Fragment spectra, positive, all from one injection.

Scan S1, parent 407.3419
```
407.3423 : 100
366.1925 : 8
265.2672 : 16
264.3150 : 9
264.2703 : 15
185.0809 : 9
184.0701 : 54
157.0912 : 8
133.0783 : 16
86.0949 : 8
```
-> Small ions: 86.0949 C5H12N+. Often a marker: 86.0949 (leucine or isoleucine immonium); isomers are possible. Retention time: 8.6 min.

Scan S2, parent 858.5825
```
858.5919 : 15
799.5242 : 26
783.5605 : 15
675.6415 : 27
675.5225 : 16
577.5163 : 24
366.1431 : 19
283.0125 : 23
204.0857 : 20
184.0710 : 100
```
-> Tentative composition C46H85NO11P+. Estimated probability 0.57. Retention time: 8.6 min.
Fragment ions: 204.0857 C8H14NO5+; 283.0125 C15H8O4P+; 577.5163 C37H69O4+; 858.5919 C46H85NO11P+ (precursor)

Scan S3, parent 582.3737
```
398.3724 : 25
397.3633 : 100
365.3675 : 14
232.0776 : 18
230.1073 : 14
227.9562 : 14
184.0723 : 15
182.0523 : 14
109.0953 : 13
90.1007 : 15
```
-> A weak lead: LPS 22:0, C28H56NO9P, [M+H]+. A better scan would help confirm this. Estimated probability 0.56. Retention time: 8.6 min.
Fragment ions: 397.3633 C25H49O3+

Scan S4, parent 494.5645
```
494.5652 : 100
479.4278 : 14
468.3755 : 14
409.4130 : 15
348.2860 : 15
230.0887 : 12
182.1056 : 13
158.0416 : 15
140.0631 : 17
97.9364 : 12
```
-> Tentative composition C34H72N+. A better scan would help confirm this. Much of the strong signal is not assigned to this ion. Retention time: 8.7 min.

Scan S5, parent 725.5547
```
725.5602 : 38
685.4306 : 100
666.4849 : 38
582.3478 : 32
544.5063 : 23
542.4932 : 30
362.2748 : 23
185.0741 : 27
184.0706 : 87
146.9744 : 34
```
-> Tentative composition C41H78N2O6P+. A better scan would help confirm this. Retention time: 8.7 min.

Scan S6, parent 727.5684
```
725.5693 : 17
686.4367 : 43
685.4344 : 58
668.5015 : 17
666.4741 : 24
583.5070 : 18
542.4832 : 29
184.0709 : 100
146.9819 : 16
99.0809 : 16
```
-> Tentative composition C41H80N2O6P+. A better scan would help confirm this. Much of the strong signal is not assigned to this ion. Retention time: 8.7 min.

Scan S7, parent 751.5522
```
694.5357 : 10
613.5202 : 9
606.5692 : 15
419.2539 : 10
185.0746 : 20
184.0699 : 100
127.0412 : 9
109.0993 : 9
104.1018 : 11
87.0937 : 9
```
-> No confident match or formula. Retention time: 8.8 min.

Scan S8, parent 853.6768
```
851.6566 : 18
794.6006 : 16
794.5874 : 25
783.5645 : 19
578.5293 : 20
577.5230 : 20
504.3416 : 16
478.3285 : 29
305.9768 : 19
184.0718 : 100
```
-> Tentative composition C49H94N2O7P+. Retention time: 8.8 min.
Fragment ions: 478.3285 C24H49NO6P+; 504.3416 C26H51NO6P+; 794.6006 C46H85NO7P+ (loss of C3H9N)

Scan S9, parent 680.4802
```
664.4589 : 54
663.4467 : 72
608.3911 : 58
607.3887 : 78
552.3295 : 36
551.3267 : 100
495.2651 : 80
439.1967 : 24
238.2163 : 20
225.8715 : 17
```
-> [M+NH4]+ of C42H63O4P, probably Tris(2,4-di-tert-butylphenyl)phosphate, CC(C)(C)c1ccc(OP(=O)(Oc2ccc(C(C)(C)C)cc2C(C)(C)C)Oc2ccc(C(C)(C)C)cc2C(C)(C)C)c(C(C)(C)C)c1. Likely class: Organic phosphoric acids and derivatives. Estimated probability 0.80. Retention time: 9.1 min.
Ranked candidates for C42H63O4P [M+NH4]+: 0.80 Tris(2,4-di-tert-butylphenyl)phosphate, CC(C)(C)c1ccc(OP(=O)(Oc2ccc(C(C)(C)C)cc2C(C)(C)C)Oc2ccc(C(C)(C)C)cc2C(C)(C)C)c(C(C)(C)C)c1; 0.20 something else
Fragment ions: 238.2163 C15H28NO+; 495.2651 C30H40O4P+; 551.3267 C34H48O4P+; 607.3887 C38H56O4P+ (loss of C4H11N); 663.4467 C42H64O4P+ (loss of NH3)

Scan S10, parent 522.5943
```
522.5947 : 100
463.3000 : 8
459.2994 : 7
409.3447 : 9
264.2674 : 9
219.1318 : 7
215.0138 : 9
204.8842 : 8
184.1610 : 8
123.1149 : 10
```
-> Tentative composition C36H76N+. A better scan would help confirm this. Retention time: 9.2 min.

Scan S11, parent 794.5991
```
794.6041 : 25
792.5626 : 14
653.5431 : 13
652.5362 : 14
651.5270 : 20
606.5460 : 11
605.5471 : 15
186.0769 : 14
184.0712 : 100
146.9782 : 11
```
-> A weak lead: PC O-38:5, C46H84NO7P, [M+H]+. A better scan would help confirm this. Estimated probability 0.63. Retention time: 9.2 min.
Fragment ions: 605.5471 C39H73O4+; 606.5460 C38H72NO4+; 652.5362 C39H75NO4P+; 794.6041 C46H85NO7P+ (precursor)

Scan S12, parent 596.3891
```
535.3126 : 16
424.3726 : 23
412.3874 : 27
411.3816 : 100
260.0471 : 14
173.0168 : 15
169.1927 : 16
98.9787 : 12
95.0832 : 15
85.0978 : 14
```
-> Likely the lipid LPS 23:0 (C29H58NO9P, [M+H]+). Retention time: 9.4 min.

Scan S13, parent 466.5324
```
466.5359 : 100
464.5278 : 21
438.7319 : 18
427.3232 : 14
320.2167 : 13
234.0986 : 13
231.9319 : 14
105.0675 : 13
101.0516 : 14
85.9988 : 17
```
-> Tentative composition C32H68N+. A better scan would help confirm this. Much of the strong signal is not assigned to this ion. Retention time: 9.4 min.

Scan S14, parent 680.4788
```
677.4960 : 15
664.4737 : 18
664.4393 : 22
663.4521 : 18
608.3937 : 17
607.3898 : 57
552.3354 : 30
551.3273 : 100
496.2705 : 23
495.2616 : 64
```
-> [M+NH4]+ of C42H63O4P, probably Tris(2,4-di-tert-butylphenyl)phosphate, CC(C)(C)c1ccc(OP(=O)(Oc2ccc(C(C)(C)C)cc2C(C)(C)C)Oc2ccc(C(C)(C)C)cc2C(C)(C)C)c(C(C)(C)C)c1. A better scan would help confirm this. Estimated probability 0.70. Retention time: 9.6 min.
Ranked candidates for C42H63O4P [M+NH4]+: 0.70 Tris(2,4-di-tert-butylphenyl)phosphate, CC(C)(C)c1ccc(OP(=O)(Oc2ccc(C(C)(C)C)cc2C(C)(C)C)Oc2ccc(C(C)(C)C)cc2C(C)(C)C)c(C(C)(C)C)c1; 0.30 something else
Fragment ions: 495.2616 C30H40O4P+; 551.3273 C34H48O4P+; 607.3898 C38H56O4P+ (loss of C4H11N); 663.4521 C42H64O4P+ (loss of NH3)

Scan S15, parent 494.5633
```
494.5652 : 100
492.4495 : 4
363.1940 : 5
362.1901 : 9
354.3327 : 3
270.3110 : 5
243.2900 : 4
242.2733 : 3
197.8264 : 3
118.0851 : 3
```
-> Tentative composition C34H72N+. A better scan would help confirm this. Retention time: 9.7 min.

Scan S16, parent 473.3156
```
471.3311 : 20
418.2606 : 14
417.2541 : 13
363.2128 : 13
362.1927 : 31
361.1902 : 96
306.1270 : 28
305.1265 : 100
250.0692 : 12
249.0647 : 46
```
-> Likely formula C29H45O3P ([M+H]+, ion C29H46O3P+). Estimated probability 0.87. Retention time: 9.8 min.
Ranked candidates for C29H45O3P [M+H]+: 0.25 CC(C)(C)c1ccc(OP(C)(=O)Oc2ccc(C(C)(C)C)cc2C(C)(C)C)c(C(C)(C)C)c1; 0.14 bis(2,4-ditert-butylphenyl) methyl phosphite, COP(Oc1ccc(C(C)(C)C)cc1C(C)(C)C)Oc1ccc(C(C)(C)C)cc1C(C)(C)C; 0.11 Cc1cc(C(C)(C)C)c(OP(O)Oc2ccc(C(C)(C)C)cc2C(C)(C)C)c(C(C)(C)C)c1; 0.50 something else
Fragment ions: 249.0647 C13H14O3P+; 305.1265 C17H22O3P+; 361.1902 C21H30O3P+; 417.2541 C25H38O3P+ (loss of C4H8)

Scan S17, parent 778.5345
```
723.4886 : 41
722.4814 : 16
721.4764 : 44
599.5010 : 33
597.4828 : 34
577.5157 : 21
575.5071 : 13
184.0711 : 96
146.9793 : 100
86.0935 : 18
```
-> Tentative composition C42H78NNaO8P+. Estimated probability 0.59. Retention time: 9.8 min.
Fragment ions: 721.4764 C39H71NaO8P+ (loss of C3H7N)

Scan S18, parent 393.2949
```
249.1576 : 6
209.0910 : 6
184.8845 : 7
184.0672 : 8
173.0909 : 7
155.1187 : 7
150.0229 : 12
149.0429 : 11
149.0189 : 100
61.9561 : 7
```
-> Tentative composition C22H42NaO4+. A better scan would help confirm this. Much of the strong signal is not assigned to this ion. Retention time: 9.8 min.

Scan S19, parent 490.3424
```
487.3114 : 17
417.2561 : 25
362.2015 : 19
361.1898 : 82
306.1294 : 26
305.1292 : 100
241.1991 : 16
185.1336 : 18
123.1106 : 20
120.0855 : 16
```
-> Tentative composition C31H44N3O2+. A better scan would help confirm this. Retention time: 9.8 min.

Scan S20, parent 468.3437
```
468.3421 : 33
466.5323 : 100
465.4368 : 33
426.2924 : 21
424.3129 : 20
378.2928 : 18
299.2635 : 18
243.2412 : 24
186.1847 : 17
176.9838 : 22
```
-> The ion is C28H47NNaO3+. Another ion of the same compound would help confirm this. Much of the strong signal is not assigned to this ion. Retention time: 9.8 min.

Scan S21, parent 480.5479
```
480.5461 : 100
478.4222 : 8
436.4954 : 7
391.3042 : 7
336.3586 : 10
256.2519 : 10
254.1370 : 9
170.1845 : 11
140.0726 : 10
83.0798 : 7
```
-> Tentative composition C33H70N+. A better scan would help confirm this. Retention time: 10.0 min.

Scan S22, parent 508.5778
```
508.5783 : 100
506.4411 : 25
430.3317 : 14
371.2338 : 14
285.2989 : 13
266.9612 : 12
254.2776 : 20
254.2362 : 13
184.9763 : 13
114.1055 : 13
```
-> Tentative composition C35H74N+. A better scan would help confirm this. Much of the strong signal is not assigned to this ion. Retention time: 10.1 min.

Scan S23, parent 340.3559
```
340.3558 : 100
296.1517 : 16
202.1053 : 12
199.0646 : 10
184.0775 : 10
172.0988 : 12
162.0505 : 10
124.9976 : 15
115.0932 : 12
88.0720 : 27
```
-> Tentative composition C22H46NO+. The call may need more than this one scan. Much of the strong signal is not assigned to this ion. Retention time: 10.2 min.

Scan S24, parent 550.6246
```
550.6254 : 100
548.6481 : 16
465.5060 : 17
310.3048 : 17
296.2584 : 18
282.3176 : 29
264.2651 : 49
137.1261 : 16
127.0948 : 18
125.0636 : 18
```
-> Tentative composition C38H80N+. A better scan would help confirm this. Much of the strong signal is not assigned to this ion. Retention time: 10.4 min.

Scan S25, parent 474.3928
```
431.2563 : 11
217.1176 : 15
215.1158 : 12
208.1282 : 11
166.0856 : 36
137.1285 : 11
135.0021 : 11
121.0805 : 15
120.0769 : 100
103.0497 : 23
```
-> Likely formula C30H51NO3 ([M+H]+, ion C30H52NO3+). Estimated probability 0.80. Retention time: 10.4 min.
Ranked candidates for C30H51NO3 [M+H]+: 0.08 Phe-C21:0, CCCCCCCCCCCCCCCCCCCCC(=O)NC(Cc1ccccc1)C(=O)O (in silico); 0.04 propan-2-yl (2S)-2-(octadecanoylamino)-3-phenylpropanoate, CCCCCCCCCCCCCCCCCC(=O)NC(Cc1ccccc1)C(=O)OC(C)C; 0.88 something else
Fragment ions: 166.0856 C9H12NO2+

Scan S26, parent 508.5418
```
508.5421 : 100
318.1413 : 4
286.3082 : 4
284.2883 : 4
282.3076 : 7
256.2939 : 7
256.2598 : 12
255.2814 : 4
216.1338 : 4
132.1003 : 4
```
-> Tentative composition C34H70NO+. A better scan would help confirm this. Retention time: 10.5 min.

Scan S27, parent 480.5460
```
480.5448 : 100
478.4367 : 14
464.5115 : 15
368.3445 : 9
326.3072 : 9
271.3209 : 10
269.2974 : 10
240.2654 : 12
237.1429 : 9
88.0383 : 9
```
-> Tentative composition C33H70N+. A better scan would help confirm this. Retention time: 10.5 min.

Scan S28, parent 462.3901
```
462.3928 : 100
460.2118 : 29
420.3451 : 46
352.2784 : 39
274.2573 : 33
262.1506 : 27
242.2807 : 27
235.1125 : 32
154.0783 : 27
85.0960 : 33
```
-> Tentative composition C27H53NNaO3+. Another ion of the same compound would help confirm this. Retention time: 10.5 min.

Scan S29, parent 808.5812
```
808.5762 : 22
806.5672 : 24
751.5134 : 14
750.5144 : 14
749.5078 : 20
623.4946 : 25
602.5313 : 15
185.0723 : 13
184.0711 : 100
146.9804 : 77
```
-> Likely formula C46H82NO8P ([M+H]+, ion C46H83NO8P+). Estimated probability 0.74. Retention time: 10.6 min.
Fragment ions: 623.4946 C34H72O7P+; 749.5078 C43H74O8P+ (loss of C3H9N); 808.5762 C46H83NO8P+ (precursor)

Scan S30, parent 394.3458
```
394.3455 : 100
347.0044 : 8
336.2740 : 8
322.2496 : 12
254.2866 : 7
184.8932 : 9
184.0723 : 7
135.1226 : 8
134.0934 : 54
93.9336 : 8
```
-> The ion is C28H44N+. A better scan would help confirm this. Retention time: 10.6 min.

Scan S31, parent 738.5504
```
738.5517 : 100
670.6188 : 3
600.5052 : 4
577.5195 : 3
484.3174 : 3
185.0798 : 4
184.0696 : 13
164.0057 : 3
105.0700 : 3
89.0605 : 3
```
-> Small ions: 105.0700 C8H9+, 89.0605 C4H9O2+. Often a marker: 89.0605 (polyethylene glycol unit); isomers are possible. Retention time: 10.7 min.

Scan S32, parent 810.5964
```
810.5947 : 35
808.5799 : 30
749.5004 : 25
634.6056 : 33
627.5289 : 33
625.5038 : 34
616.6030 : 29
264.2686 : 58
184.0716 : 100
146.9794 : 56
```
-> Likely the lipid PC 38:4 (C46H84NO8P, [M+H]+). Estimated probability 0.74. Retention time: 10.9 min.
Fragment ions: 264.2686 C18H34N+; 616.6030 C41H78NO2+; 810.5947 C46H85NO8P+ (precursor)

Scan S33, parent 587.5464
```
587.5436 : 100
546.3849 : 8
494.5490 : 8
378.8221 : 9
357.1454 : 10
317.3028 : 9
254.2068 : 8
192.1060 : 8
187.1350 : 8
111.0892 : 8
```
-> Tentative composition C36H72N2NaO2+. Another ion of the same compound would help confirm this. Retention time: 10.9 min.

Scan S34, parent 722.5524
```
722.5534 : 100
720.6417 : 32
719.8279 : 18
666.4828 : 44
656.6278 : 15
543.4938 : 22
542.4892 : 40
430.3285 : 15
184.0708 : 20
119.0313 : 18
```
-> Precursor loses C6H12O6 to 542.4892. Retention time: 11.0 min.

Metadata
Species named by the depositors: Homo sapiens
Mass spectrometer: maXis
Study design: Cultured microbial communities from cystic fibrosis sputum were grown in tubes and sectioned along an oxygen gradient. Tubes were treated with antibiotics (tobramycin) or left untreated, and sections were profiled by LC-MS.
Preparation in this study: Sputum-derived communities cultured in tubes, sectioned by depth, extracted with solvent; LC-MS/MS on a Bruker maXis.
Material: sputum culture section
Title: 3D WinCF Tubes
